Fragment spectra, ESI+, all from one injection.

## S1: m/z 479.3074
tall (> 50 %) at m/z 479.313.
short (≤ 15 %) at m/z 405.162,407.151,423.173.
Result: Ion formula C29H44NaO4+; adduct and structure open. Another ion of the same compound would help confirm this. tR 6.3 min.

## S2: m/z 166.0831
tall (> 50 %) at m/z 120.079 [C8H10N+],103.053 [C8H7+].
short (≤ 15 %) at m/z 93.069 [C7H9+],91.054 [C7H7+],121.083,84.958,104.057,77.038 [C6H5+],105.044,79.053 [C6H7+],118.063,119.073,102.046,107.048,95.048,94.069.
Result: C9H12NO2+; most likely C9H11NO2 as [M+H]+. No structure assigned. tR 0.5 min.
Candidates for C9H11NO2 [M+H]+, with the chance of each: Phenylalanine, NC(Cc1ccccc1)C(=O)O (30%) | not listed (70%)

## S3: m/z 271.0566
tall (> 50 %) at m/z 271.058 [precursor].
medium (15–50 %) at m/z 153.017 [C7H5O4+],215.068 [C13H11O3+],243.062 [C14H11O4+].
short (≤ 15 %) at m/z 149.016,175.073,216.077,173.056.
Result: Tentative composition C15H11O5+. tR 4.4 min.

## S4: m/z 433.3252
tall (> 50 %) at m/z 255.209 [C19H27+],273.221 [C19H29O+].
medium (15–50 %) at m/z 256.216,415.321 [C27H43O3+].
short (≤ 15 %) at m/z 147.118,161.131 [C12H17+],159.116 [C12H15+],113.057 [C6H9O2+],274.225,80.948,173.130 [C13H17+],227.179 [C17H23+],187.149 [C14H19+],90.976,275.224,257.225,357.278,433.328 [precursor],133.100,416.323.
Result: Tentatively Barbourgenin, CC1C2C(CC3C4CCC5CC(O)CCC5(C)C4CCC32C)OC12CCC(CO)CO2 or a related isomer (C27H44O4, [M+H]+). tR 7.0 min.

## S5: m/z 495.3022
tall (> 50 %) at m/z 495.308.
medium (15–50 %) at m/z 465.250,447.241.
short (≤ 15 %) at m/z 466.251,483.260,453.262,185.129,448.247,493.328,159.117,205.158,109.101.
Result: Tentative composition C29H44NaO5+. This scan alone may not settle the call. tR 5.2 min.

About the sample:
Organism: Mus musculus
Mass spectrometer: maXis
Genotype: TH-Cre
Treatment: activating DREADD virus with C21
Time: day 1 of C21
Material: feces
